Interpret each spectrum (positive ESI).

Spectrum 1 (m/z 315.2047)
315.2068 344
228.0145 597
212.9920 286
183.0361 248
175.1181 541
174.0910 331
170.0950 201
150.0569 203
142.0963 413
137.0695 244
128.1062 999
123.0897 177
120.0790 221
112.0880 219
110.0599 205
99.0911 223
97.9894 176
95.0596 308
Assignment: Low-mass fragments fit 99.0911 C5H11N2+. RT 4.1 min.

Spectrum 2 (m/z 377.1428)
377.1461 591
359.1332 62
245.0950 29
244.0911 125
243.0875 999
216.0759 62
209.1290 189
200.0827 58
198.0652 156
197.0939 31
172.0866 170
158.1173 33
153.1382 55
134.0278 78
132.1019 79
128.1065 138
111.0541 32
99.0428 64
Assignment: [M+H]+ of C17H20N4O6, probably Riboflavin, Cc1cc2nc3c(=O)[nH]c(=O)nc-3n(CC(O)C(O)C(O)CO)c2cc1C. Likely class: Pteridines and derivatives. Confidence 0.72. RT 4.1 min.
Fragment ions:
  377.1461: precursor
  359.1332: C17H19N4O5+
  216.0759: C11H10N3O2+
  198.0652: C11H8N3O+
  172.0866: C10H10N3+
  153.1382: C9H17N2+
  132.1019: C6H14NO2+
  128.1065: C7H14NO+
  99.0428: C5H7O2+
Structure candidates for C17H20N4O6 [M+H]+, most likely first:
  Riboflavin, Cc1cc2nc3c(=O)[nH]c(=O)nc-3n(CC(O)C(O)C(O)CO)c2cc1C (72%)
  Cc1cc2nc(-c3nnco3)c(=O)n(CC(O)C(O)C(O)CO)c2cc1C (10%)
  Cc1cc2nc3[nH]c(=O)n(CC(O)C(O)C(O)CO)c(=O)c3nc2cc1C (5%)
  Cc1cccc2c1nc1c(=O)n(C)c(=O)nc-1n2CC(O)C(O)C(O)CO (5%)
  not listed (8%)

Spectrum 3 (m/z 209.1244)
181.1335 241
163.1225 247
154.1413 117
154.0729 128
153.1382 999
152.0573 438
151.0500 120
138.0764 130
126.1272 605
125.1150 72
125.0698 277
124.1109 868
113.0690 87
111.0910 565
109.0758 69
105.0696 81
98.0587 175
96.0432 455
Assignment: Tentative composition C11H17N2O2+. Confidence 0.80. RT 4.2 min.
Fragment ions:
  181.1335: C10H17N2O+
  163.1225: C10H15N2+
  153.1382: C9H17N2+
  151.0500: C7H7N2O2+
  126.1272: C8H16N+
  125.0698: C6H9N2O+
  124.1109: C8H14N+
  113.0690: C5H9N2O+
  111.0910: C6H11N2+
  109.0758: C6H9N2+
  105.0696: C8H9+
  98.0587: C5H8NO+
  96.0432: C5H6NO+

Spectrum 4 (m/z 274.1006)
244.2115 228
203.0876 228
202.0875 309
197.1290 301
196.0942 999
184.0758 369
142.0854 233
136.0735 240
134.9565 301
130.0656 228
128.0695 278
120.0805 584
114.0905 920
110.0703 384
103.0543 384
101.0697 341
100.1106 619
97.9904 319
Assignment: Low-mass fragments fit 101.0697 C4H9N2O+, 100.1106 C6H14N+. Candidate ion formulas, none certain: C10H16N3O6+ (73% of fragment height). RT 4.2 min.

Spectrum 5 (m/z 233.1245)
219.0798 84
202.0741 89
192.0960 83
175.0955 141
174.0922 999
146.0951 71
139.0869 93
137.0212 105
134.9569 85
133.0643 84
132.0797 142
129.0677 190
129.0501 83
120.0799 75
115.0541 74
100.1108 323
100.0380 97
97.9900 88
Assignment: Tentative composition C13H17N2O2+. This scan alone may not settle the call. Confidence 0.76. RT 4.2 min.
Fragment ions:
  174.0922: C11H12NO+
  146.0951: C10H12N+
  139.0869: C7H11N2O+
  133.0643: C9H9O+
  132.0797: C9H10N+
  129.0677: C10H9+
  120.0799: C8H10N+
  115.0541: C9H7+
  100.0380: C4H6NO2+

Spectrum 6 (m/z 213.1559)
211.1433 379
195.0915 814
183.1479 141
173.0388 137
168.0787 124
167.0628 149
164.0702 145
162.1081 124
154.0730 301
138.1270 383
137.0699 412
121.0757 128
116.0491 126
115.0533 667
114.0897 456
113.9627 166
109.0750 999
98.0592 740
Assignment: Tentative composition C11H21N2O2+. This scan alone may not settle the call. Confidence 0.86. RT 4.4 min.
Fragment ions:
  183.1479: C10H19N2O+
  138.1270: C9H16N+
  116.0491: C8H6N+
  115.0533: C9H7+
  114.0897: C6H12NO+
  109.0750: C6H9N2+
  98.0592: C5H8NO+

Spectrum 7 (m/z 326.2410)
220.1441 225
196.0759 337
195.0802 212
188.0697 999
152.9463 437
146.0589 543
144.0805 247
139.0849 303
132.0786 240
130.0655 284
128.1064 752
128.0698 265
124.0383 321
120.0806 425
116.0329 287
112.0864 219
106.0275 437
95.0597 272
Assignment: Low-mass fragments fit 120.0806 C8H10N+, 116.0329 C4H6NO3+. RT 4.4 min.

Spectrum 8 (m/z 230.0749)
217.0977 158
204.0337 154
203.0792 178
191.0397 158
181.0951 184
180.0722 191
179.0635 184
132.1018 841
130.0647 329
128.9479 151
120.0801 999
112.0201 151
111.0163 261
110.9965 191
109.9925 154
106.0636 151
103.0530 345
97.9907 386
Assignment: The ion is C11H13NNaO3+. Another ion of the same compound would help confirm this. Much of the strong signal is not assigned to this ion. RT 4.5 min.

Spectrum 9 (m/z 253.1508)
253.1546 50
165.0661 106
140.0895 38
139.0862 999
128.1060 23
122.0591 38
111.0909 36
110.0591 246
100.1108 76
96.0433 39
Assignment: Low-mass fragments fit 100.1108 C6H14N+. Candidate ion formulas, none certain: C13H21N2O3+ (79% of fragment height). RT 4.6 min.

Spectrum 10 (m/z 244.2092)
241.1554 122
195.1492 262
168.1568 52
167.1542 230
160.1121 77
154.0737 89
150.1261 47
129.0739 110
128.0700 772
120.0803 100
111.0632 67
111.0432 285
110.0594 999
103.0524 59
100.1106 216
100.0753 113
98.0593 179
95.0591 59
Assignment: Low-mass fragments fit 100.1106 C6H14N+. RT 4.7 min.

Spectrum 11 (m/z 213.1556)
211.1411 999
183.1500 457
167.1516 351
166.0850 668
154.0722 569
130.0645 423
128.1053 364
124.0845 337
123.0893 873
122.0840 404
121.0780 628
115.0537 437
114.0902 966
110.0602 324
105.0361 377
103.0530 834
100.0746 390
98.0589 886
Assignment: Mass differences fit CH2O2 to 167.1516. RT 4.7 min.

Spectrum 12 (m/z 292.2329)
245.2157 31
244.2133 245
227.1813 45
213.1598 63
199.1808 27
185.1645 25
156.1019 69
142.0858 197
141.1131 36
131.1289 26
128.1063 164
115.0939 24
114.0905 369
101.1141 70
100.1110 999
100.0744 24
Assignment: Low-mass fragments fit 100.1110 C6H14N+. RT 4.7 min.

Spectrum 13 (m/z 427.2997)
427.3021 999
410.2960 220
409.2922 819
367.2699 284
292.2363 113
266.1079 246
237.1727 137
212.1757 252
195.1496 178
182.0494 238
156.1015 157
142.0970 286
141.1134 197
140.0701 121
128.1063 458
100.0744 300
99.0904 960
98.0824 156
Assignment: [M+H]+ of C20H38N6O4; probably leupeptin, CC(=O)NC(CC(C)C)C(=O)NC(CC(C)C)C(=O)NC(C=O)CCCNC(=N)N or a near isomer. Likely class: Carboxylic acids and derivatives. Confidence 0.77. RT 4.8 min.
Fragment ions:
  427.3021: precursor
  409.2922: C20H37N6O3+
  367.2699: C19H35N4O3+
  292.2363: C17H30N3O+
  212.1757: C11H22N3O+
  195.1496: C11H19N2O+
  156.1015: C8H14NO2+
  142.0970: C6H12N3O+
  141.1134: C6H13N4+
  140.0701: C7H10NO2+
  128.1063: C7H14NO+
  100.0744: C5H10NO+
  99.0904: C5H11N2+
Structure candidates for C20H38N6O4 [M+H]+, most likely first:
  leupeptin, CC(=O)NC(CC(C)C)C(=O)NC(CC(C)C)C(=O)NC(C=O)CCCNC(=N)N (23%)
  Acetyl-leucyl-isoleucyl-argininal, CCC(C)C(NC(=O)C(CC(C)C)NC(C)=O)C(=O)NC(C=O)CCCNC(=N)N (3%)
  not listed (74%)

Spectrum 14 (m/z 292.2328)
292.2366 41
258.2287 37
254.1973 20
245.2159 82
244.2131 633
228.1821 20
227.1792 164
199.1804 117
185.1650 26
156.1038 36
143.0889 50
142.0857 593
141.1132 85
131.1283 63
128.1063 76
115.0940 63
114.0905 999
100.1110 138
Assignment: Low-mass fragments fit 131.1283 C5H15N4+, 100.1110 C6H14N+. Candidate ion formulas, none certain: C12H30N5O3+ (77% of fragment height). RT 4.9 min.

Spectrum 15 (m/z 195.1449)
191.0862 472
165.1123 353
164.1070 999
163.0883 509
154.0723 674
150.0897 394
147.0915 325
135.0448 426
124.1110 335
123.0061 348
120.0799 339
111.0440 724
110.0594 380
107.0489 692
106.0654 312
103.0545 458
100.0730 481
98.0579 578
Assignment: No annotation. RT 4.9 min.

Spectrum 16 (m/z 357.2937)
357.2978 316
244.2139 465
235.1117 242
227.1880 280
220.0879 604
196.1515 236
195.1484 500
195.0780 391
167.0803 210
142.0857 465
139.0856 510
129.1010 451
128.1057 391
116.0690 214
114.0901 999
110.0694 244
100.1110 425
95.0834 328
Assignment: Low-mass fragments fit 116.0690 C5H10NO2+, 100.1110 C6H14N+. RT 4.9 min.

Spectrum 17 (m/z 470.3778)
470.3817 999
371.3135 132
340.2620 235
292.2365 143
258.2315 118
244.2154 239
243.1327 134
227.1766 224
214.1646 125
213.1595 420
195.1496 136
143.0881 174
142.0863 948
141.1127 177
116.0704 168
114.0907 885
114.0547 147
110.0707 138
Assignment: Low-mass fragments fit 116.0704 C5H10NO2+. RT 5.0 min.

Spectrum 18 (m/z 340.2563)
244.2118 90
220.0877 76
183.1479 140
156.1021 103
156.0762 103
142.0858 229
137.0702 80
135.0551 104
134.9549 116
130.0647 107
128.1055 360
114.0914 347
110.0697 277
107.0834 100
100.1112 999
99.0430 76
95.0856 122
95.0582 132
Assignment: Low-mass fragments fit 100.1112 C6H14N+, 95.0856 C7H11+. Candidate ion formulas, none certain: C18H34N3O3+ (85% of fragment height). RT 5.0 min.

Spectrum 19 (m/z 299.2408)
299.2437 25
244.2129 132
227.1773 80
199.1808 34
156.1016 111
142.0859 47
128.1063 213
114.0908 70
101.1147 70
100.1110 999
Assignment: Low-mass fragments fit 100.1110 C6H14N+. Candidate ion formulas, none certain: C15H31N4O2+ (77% of fragment height). RT 5.0 min.

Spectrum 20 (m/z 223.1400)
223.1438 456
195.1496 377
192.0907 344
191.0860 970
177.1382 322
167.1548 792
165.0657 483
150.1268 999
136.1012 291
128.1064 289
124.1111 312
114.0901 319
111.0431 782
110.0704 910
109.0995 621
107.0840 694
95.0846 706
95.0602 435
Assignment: Low-mass fragments fit 167.1548 C10H19N2+. RT 5.0 min.

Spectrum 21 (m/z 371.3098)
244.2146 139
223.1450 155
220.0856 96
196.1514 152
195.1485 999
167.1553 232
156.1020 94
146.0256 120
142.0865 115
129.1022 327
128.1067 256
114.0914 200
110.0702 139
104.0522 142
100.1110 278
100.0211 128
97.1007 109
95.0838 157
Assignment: Low-mass fragments fit 167.1553 C10H19N2+, 100.1110 C6H14N+, 97.1007 C7H13+. RT 5.0 min.

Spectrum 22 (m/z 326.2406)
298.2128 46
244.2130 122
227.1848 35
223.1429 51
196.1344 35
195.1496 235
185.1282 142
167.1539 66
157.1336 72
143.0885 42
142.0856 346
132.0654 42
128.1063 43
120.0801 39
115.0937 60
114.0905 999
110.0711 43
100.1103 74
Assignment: Low-mass fragments fit 167.1539 C10H19N2+, 100.1103 C6H14N+. Candidate ion formulas, none certain: C17H32N3O3+ (89% of fragment height). RT 5.1 min.

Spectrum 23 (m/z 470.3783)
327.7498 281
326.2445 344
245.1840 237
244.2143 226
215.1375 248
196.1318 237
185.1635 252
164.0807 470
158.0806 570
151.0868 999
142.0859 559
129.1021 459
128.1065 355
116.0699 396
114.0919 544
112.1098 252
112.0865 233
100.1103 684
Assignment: Low-mass fragments fit 116.0699 C5H10NO2+, 112.1098 C7H14N+, 100.1103 C6H14N+. RT 5.1 min.

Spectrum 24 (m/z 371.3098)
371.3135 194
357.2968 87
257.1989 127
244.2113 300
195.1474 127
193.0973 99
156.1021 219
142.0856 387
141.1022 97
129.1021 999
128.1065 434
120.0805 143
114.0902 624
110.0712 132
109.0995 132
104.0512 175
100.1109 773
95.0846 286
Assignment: Low-mass fragments fit 100.1109 C6H14N+. RT 5.1 min.

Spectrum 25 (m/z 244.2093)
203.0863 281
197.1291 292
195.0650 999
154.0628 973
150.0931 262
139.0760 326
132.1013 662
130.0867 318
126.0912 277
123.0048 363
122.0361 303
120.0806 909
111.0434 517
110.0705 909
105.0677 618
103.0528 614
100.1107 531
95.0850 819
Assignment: Low-mass fragments fit 100.1107 C6H14N+. RT 5.2 min.

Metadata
Species: Photorhabdus or Xenorhabdus
Acquired on: impact
Preparation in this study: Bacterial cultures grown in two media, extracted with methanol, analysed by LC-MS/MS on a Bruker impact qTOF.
Material: bacterial culture extract
Extract: methanol
Method: Bruker impact qTOF LC-MS/MS
Project: PhotoXeno Thai screen
Keywords: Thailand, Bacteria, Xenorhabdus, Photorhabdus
